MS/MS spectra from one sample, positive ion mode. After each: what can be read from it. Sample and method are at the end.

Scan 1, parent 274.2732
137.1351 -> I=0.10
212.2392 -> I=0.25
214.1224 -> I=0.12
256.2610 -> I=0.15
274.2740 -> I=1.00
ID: Tentative composition C16H36NO2+. RT 804 s.

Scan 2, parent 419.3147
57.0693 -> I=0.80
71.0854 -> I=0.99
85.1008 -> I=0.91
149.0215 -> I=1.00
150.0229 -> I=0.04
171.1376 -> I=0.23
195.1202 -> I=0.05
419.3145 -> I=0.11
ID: By mass alone: 85.1008 C6H13+, 71.0854 C5H11+, 57.0693 C4H9+. RT 805 s.

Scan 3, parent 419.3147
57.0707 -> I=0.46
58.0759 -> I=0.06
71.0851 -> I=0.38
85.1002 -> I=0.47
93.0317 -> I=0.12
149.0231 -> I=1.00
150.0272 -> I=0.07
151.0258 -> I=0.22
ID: By mass alone: 71.0851 C5H11+, 57.0707 C4H9+. RT 805 s.

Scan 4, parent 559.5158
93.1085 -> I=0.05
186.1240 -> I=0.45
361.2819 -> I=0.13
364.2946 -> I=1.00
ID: Tentative composition C34H68N2NaO2+. Another ion of the same compound would help confirm this. Some main peaks are unassigned, so the spectrum may be mixed. RT 805 s.

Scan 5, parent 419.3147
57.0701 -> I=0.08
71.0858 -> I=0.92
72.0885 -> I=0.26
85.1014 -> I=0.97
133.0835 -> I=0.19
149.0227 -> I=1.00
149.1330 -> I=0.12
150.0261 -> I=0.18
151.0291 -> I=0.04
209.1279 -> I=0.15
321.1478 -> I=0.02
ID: Ranked ion formulas (unconfirmed): C26H43O4+, score 0.71. The first would be C26H42O4 as [M+H]+. If C26H43O4+: fragments: 149.1330 C11H17+, 149.0227 C8H5O3+, 85.1014 C6H13+, 71.0858 C5H11+, 57.0701 C4H9+. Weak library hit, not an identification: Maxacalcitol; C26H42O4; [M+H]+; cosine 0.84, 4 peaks. RT 806 s.

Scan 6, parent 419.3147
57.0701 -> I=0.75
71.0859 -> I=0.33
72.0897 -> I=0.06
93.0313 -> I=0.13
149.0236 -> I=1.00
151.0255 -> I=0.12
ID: Ranked ion formulas (unconfirmed): C26H43O4+, score 0.79. The first would be C26H42O4 as [M+H]+. If C26H43O4+: main product ions: 149.0236 C8H5O3+, 71.0859 C5H11+, 57.0701 C4H9+. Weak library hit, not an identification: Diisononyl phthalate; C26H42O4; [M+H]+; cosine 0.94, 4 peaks. RT 806 s.

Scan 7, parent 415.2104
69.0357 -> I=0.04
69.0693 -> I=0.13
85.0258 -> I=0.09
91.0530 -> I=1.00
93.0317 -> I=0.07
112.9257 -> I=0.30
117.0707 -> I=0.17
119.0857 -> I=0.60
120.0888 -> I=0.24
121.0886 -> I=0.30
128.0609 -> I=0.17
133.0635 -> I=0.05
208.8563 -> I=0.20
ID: Tentative composition C24H31O6+. RT 807 s.

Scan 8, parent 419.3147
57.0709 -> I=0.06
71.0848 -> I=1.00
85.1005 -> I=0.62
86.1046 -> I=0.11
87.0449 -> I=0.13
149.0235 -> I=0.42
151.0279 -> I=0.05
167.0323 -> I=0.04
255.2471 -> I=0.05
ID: Ranked ion formulas (unconfirmed): C26H43O4+, score 0.64. The first would be C26H42O4 as [M+H]+. If C26H43O4+: assigned ions: 149.0235 C8H5O3+, 87.0449 C4H7O2+, 85.1005 C6H13+, 71.0848 C5H11+. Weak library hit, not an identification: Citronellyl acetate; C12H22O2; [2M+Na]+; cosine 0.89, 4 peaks. RT 807 s.

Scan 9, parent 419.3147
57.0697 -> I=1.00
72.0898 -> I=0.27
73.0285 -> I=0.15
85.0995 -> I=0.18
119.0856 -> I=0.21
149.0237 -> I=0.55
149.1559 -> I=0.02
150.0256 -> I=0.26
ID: Tentatively Diisononyl phthalate, CC(C)CCCCCCOC(=O)c1ccccc1C(=O)OCCCCCCC(C)C or a related isomer (C26H42O4, [M+H]+). Class: Benzene and substituted derivatives. RT 807 s.
Structure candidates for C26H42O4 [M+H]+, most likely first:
  Diisononyl phthalate, CC(C)CCCCCCOC(=O)c1ccccc1C(=O)OCCCCCCC(C)C: 0.29
  Bis(3,5,5-trimethylhexyl) phthalate, CC(CCOC(=O)c1ccccc1C(=O)OCCC(C)CC(C)(C)C)CC(C)(C)C: 0.09
  CC(C)CCCCCCCOC(=O)c1ccccc1C(=O)OCCCCCC(C)C: 0.06
  Dinonyl phthalate, CCCCCCCCCOC(=O)c1ccccc1C(=O)OCCCCCCCCC: 0.03
  bis(2,6-dimethylheptyl) benzene-1,2-dicarboxylate, CC(C)CCCC(C)COC(=O)c1ccccc1C(=O)OCC(C)CCCC(C)C: 0.03
  none of these: 0.50
Peak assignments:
  149.0237 = C8H5O3+
  119.0856 = C9H11+
  73.0285 = C3H5O2+
  57.0697 = C4H9+

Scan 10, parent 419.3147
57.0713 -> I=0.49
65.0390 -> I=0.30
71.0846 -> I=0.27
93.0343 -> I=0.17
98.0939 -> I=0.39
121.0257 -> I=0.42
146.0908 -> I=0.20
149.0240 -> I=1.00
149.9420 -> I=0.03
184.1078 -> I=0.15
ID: Ion C26H43O4+, likely [M+H]+ of C26H42O4; structure open. Class: Benzene and substituted derivatives. This scan alone may not settle the call. RT 808 s.
Structure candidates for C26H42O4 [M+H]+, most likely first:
  Diisononyl phthalate, CC(C)CCCCCCOC(=O)c1ccccc1C(=O)OCCCCCCC(C)C: 0.30
  Bis(3,5,5-trimethylhexyl) phthalate, CC(CCOC(=O)c1ccccc1C(=O)OCCC(C)CC(C)(C)C)CC(C)(C)C: 0.06
  Octyl decyl phthalate, CCCCCCCCCCOC(=O)c1ccccc1C(=O)OCCCCCCCC: 0.05
  Dinonyl phthalate, CCCCCCCCCOC(=O)c1ccccc1C(=O)OCCCCCCCCC: 0.03
  CC(C)CCCCCCCOC(=O)c1ccccc1C(=O)OCCCCCC(C)C: 0.03
  none of these: 0.53
Peak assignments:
  149.0240 = C8H5O3+
  93.0343 = C6H5O+
  71.0846 = C5H11+
  65.0390 = C5H5+

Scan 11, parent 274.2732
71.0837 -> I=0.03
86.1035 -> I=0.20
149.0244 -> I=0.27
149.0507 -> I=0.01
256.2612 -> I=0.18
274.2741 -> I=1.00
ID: Composition C16H36NO2+; not identified further. This scan alone may not settle the call. RT 808 s.

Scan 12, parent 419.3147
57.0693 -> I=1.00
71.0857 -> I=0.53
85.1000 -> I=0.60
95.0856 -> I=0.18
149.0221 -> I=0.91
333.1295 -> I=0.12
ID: By mass alone: 95.0856 C7H11+, 71.0857 C5H11+, 57.0693 C4H9+. RT 809 s.

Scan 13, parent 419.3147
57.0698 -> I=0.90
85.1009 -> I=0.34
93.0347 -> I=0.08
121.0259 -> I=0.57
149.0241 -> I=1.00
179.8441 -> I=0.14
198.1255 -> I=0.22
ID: Tentatively Diisononyl phthalate, CC(C)CCCCCCOC(=O)c1ccccc1C(=O)OCCCCCCC(C)C or a related isomer (C26H42O4, [M+H]+). Class: Benzene and substituted derivatives. RT 809 s.
Structure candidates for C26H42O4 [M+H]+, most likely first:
  Diisononyl phthalate, CC(C)CCCCCCOC(=O)c1ccccc1C(=O)OCCCCCCC(C)C: 0.57
  CC(C)CCCCCCCOC(=O)c1ccccc1C(=O)OCCCCCC(C)C: 0.06
  Dinonyl phthalate, CCCCCCCCCOC(=O)c1ccccc1C(=O)OCCCCCCCCC: 0.05
  Bis(3,5,5-trimethylhexyl) phthalate, CC(CCOC(=O)c1ccccc1C(=O)OCCC(C)CC(C)(C)C)CC(C)(C)C: 0.05
  CC(C)CCCCCCCCOC(=O)c1ccccc1C(=O)OCCCCC(C)C: 0.04
  none of these: 0.23
Peak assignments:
  149.0241 = C8H5O3+
  85.1009 = C6H13+
  57.0698 = C4H9+

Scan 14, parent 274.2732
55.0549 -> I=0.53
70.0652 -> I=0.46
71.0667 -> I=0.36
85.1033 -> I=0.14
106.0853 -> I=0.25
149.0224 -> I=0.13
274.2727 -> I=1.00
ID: Tentative composition C16H36NO2+. RT 809 s.
Structure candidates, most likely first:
  Lauryldiethanolamine, CCCCCCCCCCCCN(CCO)CCO as [M+H]+: 0.26
  Methyl pentadecanoate, CCCCCCCCCCCCCCC(=O)OC as [M+NH4]+: 0.04
  Ethyl myristate, CCCCCCCCCCCCCC(=O)OCC as [M+NH4]+: 0.03
  none of these: 0.67
Peak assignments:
  274.2727 = C16H36NO2+ (precursor)
  106.0853 = C4H12NO2+ (loss of C12H24)
  70.0652 = C4H8N+
  55.0549 = C4H7+

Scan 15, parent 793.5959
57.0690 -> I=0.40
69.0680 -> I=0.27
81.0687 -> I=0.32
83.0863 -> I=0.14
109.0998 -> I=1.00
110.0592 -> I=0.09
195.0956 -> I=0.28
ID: Tentative composition C43H86O10P+. RT 809 s.

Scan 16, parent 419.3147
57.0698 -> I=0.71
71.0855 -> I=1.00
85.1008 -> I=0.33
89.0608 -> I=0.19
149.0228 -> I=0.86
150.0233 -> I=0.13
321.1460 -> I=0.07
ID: Ranked ion formulas (unconfirmed): C26H43O4+, score 0.78. The first would be C26H42O4 as [M+H]+. If C26H43O4+: fragments: 149.0228 C8H5O3+, 85.1008 C6H13+, 71.0855 C5H11+, 57.0698 C4H9+. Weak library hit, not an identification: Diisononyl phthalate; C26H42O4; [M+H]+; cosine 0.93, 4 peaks. RT 810 s.

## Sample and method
Source: Tunicata
Mass spectrometer: 6545 Q-TOF LC/MS
Preparation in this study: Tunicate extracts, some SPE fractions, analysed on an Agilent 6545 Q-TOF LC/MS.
Method: Agilent 6545 Q-TOF LC/MS
Material: tunicate
Title: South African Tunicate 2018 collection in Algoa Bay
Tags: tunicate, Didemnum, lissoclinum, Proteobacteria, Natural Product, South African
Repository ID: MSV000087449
